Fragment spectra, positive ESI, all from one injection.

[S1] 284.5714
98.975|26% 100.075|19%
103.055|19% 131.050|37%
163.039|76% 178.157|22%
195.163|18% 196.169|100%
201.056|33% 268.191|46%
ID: No confident formula. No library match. Retention time: 2.8 min.

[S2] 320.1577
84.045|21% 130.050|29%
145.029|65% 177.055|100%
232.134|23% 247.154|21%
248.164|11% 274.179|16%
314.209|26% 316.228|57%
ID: Small ions: 130.050 C5H8NO3+, 84.045 C4H6NO+. Possible markers: 84.045 (glutamate or glutamine fragment). No confident formula. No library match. Retention time: 2.9 min.

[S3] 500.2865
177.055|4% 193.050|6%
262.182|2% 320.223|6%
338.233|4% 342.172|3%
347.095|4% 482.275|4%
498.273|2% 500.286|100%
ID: Mass differences fit H2O to 482.275, C6H10O5 to 338.233, C6H12O6 to 320.223. Fragment formulas: 320.223 C19H30NO3+, 193.050 C10H9O4+, 177.055 C10H9O3+. Best ion formula, uncertain: C25H42NO9+. (p = 0.57). Retention time: 2.9 min.

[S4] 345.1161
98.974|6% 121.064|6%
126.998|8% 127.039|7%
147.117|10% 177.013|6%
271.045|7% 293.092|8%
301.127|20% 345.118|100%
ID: Small ions: 147.117 C11H15+, 127.039 C6H7O3+. No confident formula. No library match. Retention time: 3.0 min.

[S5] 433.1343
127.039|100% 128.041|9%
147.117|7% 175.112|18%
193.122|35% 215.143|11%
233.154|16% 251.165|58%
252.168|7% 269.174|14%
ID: Fragment formulas: 193.122 C12H17O2+, 127.039 C6H7O3+. Likely Licoagroside B, Cc1occc(=O)c1OC1OC(COC(=O)CC(C)(O)CC(=O)O)C(O)C(O)C1O or a close isomer (C18H24O12, [M+H]+). (p = 0.77). Retention time: 3.1 min.
Candidates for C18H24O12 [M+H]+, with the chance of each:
  Licoagroside B, Cc1occc(=O)c1OC1OC(COC(=O)CC(C)(O)CC(=O)O)C(O)C(O)C1O 0.21
  other 0.79

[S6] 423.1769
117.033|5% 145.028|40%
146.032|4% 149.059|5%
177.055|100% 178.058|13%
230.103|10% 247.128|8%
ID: Fragment formulas: 177.055 C10H9O3+, 145.028 C9H5O2+. Likely formula C20H26N2O8 ([M+H]+, ion C20H27N2O8+). (p = 0.90). Retention time: 3.1 min.
Candidates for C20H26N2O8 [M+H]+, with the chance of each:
  COc1cc(C=CC(=O)NC(CCC(=O)NC(C(=O)O)C(C)C)C(=O)O)ccc1O (in silico) 0.14
  other 0.86

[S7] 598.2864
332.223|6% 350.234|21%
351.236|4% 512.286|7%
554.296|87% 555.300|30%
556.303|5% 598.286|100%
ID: Mass differences fit CO2 to 554.296. Peaks explained: 554.296 C28H44NO10+, 512.286 C26H42NO9+, 332.223 C20H30NO3+. Best ion formula, uncertain: C29H44NO12+. (p = 0.59). Retention time: 3.1 min.

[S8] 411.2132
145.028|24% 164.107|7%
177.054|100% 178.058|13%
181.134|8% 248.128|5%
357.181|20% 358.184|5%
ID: Mass differences fit 3 H2O to 357.181. Assigned ions: 357.181 C20H25N2O4+, 248.128 C14H18NO3+, 181.134 C10H17N2O+, 177.054 C10H9O3+, 164.107 C10H14NO+, 145.028 C9H5O2+. Best ion formula, uncertain: C20H31N2O7+. (p = 0.67). Retention time: 3.1 min.

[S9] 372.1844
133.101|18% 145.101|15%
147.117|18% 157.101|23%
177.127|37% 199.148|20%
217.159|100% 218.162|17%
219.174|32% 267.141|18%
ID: Assigned ions: 219.174 C15H23O+, 217.159 C15H21O+, 177.127 C12H17O+, 157.101 C12H13+. Best ion formula, uncertain: C18H30NO5S+. (p = 0.54). Retention time: 3.1 min.

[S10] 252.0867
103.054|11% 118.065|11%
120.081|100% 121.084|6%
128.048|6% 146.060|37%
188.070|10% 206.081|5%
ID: Fragment formulas: 146.060 C9H8NO+, 120.081 C8H10N+, 118.065 C8H8N+. [M+H]+ of C12H13NO5; best candidate, uncertain: n-carboxyacetyl-d-phenylalanine, O=C(O)CC(=O)NC(Cc1ccccc1)C(=O)O. (p = 0.52). Retention time: 3.2 min.
Candidates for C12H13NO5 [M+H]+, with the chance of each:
  n-carboxyacetyl-d-phenylalanine, O=C(O)CC(=O)NC(Cc1ccccc1)C(=O)O 0.52
  other 0.48

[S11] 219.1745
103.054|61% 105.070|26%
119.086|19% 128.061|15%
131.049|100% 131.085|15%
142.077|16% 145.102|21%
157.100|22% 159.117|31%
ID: Fragments: 159.117 C12H15+, 157.100 C12H13+, 145.102 C11H13+, 119.086 C9H11+, 105.070 C8H9+, 103.054 C8H7+. Composition C15H23O+; not identified further. (p = 1.00). Retention time: 3.2 min.

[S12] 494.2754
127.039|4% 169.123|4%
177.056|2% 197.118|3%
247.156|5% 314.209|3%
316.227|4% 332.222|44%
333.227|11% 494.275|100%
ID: Mass differences fit C6H10O5 to 332.222. Small ions: 127.039 C6H7O3+. No confident formula. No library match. Retention time: 3.3 min.

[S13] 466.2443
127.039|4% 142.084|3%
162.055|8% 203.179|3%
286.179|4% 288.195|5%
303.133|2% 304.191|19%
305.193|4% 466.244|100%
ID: Mass differences fit C6H10O5 to 304.191, C6H12O6 to 286.179. Small ions: 127.039 C6H7O3+. No confident formula. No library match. Retention time: 3.3 min.

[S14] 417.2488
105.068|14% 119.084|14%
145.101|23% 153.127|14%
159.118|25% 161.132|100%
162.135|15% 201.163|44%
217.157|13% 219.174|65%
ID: Small ions: 161.132 C12H17+, 153.127 C10H17O+, 145.101 C11H13+. No confident formula. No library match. Retention time: 3.3 min.

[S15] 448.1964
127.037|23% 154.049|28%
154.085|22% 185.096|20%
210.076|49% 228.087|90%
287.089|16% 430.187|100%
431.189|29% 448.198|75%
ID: Fragments: 430.187 C23H28NO7+, 228.087 C10H14NO5+, 210.076 C10H12NO4+. Best ion formula, uncertain: C23H30NO8+. (p = 0.53). Retention time: 3.3 min.

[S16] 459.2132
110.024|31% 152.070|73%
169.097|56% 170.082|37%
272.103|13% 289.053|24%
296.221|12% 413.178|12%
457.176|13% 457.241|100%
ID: Small ions: 170.082 C8H12NO3+, 110.024 C5H4NO2+. No confident formula. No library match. Retention time: 3.4 min.

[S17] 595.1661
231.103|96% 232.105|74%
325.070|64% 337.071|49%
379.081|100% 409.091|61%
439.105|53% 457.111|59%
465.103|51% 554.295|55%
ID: Main product ions: 465.103 C21H21O12+, 457.111 C23H21O10+, 337.071 C19H13O6+, 325.070 C18H13O6+. Composition C27H31O15+; not identified further. Retention time: 3.4 min.

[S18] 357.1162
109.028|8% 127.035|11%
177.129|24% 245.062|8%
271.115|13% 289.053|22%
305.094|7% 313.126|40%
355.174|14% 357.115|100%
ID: Mass differences fit CO2 to 313.126, C5H8 to 289.053, C3H2O3 to 271.115. Main product ions: 313.126 C13H22NaO7+, 289.053 C9H14NaO9+, 271.115 C11H20NaO6+, 245.062 C8H14NaO7+, 109.028 C6H5O2+. Best ion formula, uncertain: C14H22NaO9+. (p = 0.54). Retention time: 3.4 min.

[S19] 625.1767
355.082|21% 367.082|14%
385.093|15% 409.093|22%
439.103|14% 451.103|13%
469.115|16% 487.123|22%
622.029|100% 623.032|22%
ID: Assigned ions: 487.123 C24H23O11+, 367.082 C20H15O7+, 355.082 C19H15O7+. Composition C28H33O16+; not identified further. Much of the strong signal is not assigned to this ion. Retention time: 3.4 min.

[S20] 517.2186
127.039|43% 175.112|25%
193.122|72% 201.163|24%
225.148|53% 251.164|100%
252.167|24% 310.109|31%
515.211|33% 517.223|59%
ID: Small ions: 127.039 C6H7O3+. No confident formula. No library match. Retention time: 3.5 min.

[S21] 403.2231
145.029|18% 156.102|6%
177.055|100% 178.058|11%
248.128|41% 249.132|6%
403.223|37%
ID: Assigned ions: 248.128 C14H18NO3+, 177.055 C10H9O3+, 156.102 C8H14NO2+, 145.029 C9H5O2+. Best ion formula, uncertain: C22H31N2O5+. (p = 0.51). Retention time: 3.5 min.

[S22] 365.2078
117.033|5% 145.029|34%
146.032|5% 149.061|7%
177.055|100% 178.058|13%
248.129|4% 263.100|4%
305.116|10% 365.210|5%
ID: Fragment formulas: 248.129 C14H18NO3+, 177.055 C10H9O3+, 145.029 C9H5O2+, 117.033 C8H5O+. Likely formula C19H28N2O5 ([M+H]+, ion C19H29N2O5+). (p = 0.77). Retention time: 3.5 min.

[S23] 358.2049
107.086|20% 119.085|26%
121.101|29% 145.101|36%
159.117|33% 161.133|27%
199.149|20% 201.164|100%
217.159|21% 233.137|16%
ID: Main product ions: 201.164 C15H21+, 161.133 C12H17+, 159.117 C12H15+, 145.101 C11H13+, 121.101 C9H13+, 119.085 C9H11+. Best ion formula, uncertain: C18H32NO4S+. (p = 0.78). Retention time: 3.5 min.

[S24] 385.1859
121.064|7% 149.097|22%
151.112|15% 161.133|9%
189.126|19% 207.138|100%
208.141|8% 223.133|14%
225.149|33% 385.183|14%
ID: Mass differences fit C6H10O5 to 223.133. Fragment formulas: 225.149 C13H21O3+, 207.138 C13H19O2+, 149.097 C10H13O+. Likely formula C19H28O8 ([M+H]+, ion C19H29O8+). (p = 0.75). Retention time: 3.5 min.

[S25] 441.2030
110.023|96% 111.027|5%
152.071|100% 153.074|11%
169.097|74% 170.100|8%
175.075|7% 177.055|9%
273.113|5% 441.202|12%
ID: Assigned ions: 152.071 C8H10NO2+, 110.023 C5H4NO2+. Likely formula C24H28N2O6 ([M+H]+, ion C24H29N2O6+). (p = 0.76). Retention time: 3.5 min.

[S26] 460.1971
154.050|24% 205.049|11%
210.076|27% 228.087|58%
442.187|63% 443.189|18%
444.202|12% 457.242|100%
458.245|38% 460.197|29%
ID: Mass differences fit H2O to 442.187. Main product ions: 442.187 C24H28NO7+, 228.087 C10H14NO5+, 210.076 C10H12NO4+, 154.050 C7H8NO3+. Best ion formula, uncertain: C24H30NO8+. (p = 0.69). Retention time: 3.6 min.

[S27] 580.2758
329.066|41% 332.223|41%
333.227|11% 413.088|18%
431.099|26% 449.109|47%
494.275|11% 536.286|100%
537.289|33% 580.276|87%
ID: Mass differences fit CO2 to 536.286, C3H2O3 to 494.275. No confident formula. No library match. Retention time: 3.6 min.

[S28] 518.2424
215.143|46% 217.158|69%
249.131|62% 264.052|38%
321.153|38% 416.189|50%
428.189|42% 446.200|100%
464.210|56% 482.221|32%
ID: Mass differences fit 2 H2O to 482.221, 3 H2O to 464.210. Candidate ion formulas, none certain: C24H40NO9S+ 0.54. Under C24H40NO9S+: peaks explained: 464.210 C24H34NO6S+, 446.200 C24H32NO5S+, 416.189 C23H30NO4S+, 249.131 C15H21OS+, 217.158 C15H21O+, 215.143 C15H19O+. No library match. Retention time: 3.6 min.

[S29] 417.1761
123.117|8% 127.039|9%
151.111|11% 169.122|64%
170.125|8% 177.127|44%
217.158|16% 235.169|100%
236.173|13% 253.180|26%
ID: Small ions: 169.122 C10H17O2+, 127.039 C6H7O3+, 123.117 C9H15+. No confident formula. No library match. Retention time: 3.8 min.

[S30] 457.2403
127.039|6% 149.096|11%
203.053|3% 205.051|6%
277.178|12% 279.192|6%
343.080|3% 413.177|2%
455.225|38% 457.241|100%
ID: Small ions: 149.096 C10H13O+, 127.039 C6H7O3+. No confident formula. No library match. Retention time: 3.9 min.

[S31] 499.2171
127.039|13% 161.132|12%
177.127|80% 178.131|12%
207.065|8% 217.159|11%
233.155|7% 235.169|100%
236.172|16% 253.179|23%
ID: Fragments: 253.179 C15H25O3+, 235.169 C15H23O2+, 177.127 C12H17O+, 127.039 C6H7O3+. Best ion formula, uncertain: C24H35O11+. (p = 0.54). Retention time: 3.9 min.

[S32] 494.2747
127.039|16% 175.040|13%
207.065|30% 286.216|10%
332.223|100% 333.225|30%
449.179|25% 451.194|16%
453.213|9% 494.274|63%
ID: Mass differences fit C6H10O5 to 332.223. Main product ions: 332.223 C20H30NO3+, 286.216 C19H28NO+, 207.065 C11H11O4+, 127.039 C6H7O3+. Best ion formula, uncertain: C26H40NO8+. (p = 0.57). Retention time: 3.9 min.

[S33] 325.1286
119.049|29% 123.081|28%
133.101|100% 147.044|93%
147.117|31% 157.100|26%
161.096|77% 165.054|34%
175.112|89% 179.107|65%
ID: Fragments: 175.112 C12H15O+, 161.096 C11H13O+, 147.044 C9H7O2+, 133.101 C10H13+. Likely formula C16H20O7 ([M+H]+, ion C16H21O7+). (p = 0.89). Retention time: 4.1 min.

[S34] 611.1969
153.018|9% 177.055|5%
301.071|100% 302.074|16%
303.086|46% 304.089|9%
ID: Assigned ions: 303.086 C16H15O6+, 301.071 C16H13O6+. Likely Hesperidin, COc1ccc(C2CC(=O)c3c(O)cc(OC4OC(COC5OC(C)C(O)C(O)C5O)C(O)C(O)C4O)cc3O2)cc1O or a close isomer (C28H34O15, [M+H]+). Likely class: Flavonoids. (p = 0.88). Retention time: 4.2 min.
Candidates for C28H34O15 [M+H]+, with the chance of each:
  Hesperidin, COc1ccc(C2CC(=O)c3c(O)cc(OC4OC(COC5OC(C)C(O)C(O)C5O)C(O)C(O)C4O)cc3O2)cc1O 0.43
  Neohesperidin, COc1ccc(C2CC(=O)c3c(O)cc(OC4OC(CO)C(O)C(O)C4OC4OC(C)C(O)C(O)C4O)cc3O2)cc1O 0.11
  other 0.46

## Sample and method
Source given for the study: food metagenome
MS platform: maXis
Sample: method: dilution 1x; extract: ethanol
Project: GFOP - Food - Plate16 fruit/veg
Repository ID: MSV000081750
